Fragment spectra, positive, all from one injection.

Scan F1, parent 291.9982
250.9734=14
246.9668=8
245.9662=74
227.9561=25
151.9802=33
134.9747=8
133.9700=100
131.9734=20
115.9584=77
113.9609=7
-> Likely inorganic or metal-containing ion. tR 12.8 min.

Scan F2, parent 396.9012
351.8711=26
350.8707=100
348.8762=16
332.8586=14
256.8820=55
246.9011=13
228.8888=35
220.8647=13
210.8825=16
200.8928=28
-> Likely inorganic or metal-containing ion. tR 12.6 min.

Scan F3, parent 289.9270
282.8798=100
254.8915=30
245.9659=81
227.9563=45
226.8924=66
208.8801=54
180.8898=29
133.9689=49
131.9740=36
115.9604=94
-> Likely inorganic or metal-containing ion. tR 12.6 min.

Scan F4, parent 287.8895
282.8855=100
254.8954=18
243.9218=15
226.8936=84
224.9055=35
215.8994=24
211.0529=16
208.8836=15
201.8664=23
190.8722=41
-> Likely inorganic or metal-containing ion. tR 12.7 min.

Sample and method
Source: Homo sapiens
Instrument: maXis
This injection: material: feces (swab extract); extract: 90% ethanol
Study: AMG 500 09202016
